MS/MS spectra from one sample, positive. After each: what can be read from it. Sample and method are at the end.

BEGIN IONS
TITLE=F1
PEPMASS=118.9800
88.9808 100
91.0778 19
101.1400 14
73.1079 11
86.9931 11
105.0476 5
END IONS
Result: Reads as inorganic or metal-containing ion. A better scan would help confirm this. Retention 8.0 min.

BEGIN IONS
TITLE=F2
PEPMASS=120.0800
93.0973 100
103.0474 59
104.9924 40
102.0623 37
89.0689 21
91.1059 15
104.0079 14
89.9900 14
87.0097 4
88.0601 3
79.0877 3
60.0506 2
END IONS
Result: Tentative composition C8H10N+. A better scan would help confirm this. Some main peaks are unassigned, so the spectrum may be mixed. Retention 8.1 min.

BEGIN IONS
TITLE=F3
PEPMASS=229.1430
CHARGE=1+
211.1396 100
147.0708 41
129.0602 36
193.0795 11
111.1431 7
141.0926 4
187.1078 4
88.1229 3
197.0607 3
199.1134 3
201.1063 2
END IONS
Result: Tentative composition C12H21O4+. A better scan would help confirm this. Some main peaks are unassigned, so the spectrum may be mixed. Retention 8.4 min.

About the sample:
Organism: Homo sapiens
MS platform: LTQ Orbitrap Velos (Thermo Scientific)
Study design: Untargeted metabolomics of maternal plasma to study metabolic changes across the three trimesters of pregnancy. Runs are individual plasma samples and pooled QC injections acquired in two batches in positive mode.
Material: maternal plasma
Title: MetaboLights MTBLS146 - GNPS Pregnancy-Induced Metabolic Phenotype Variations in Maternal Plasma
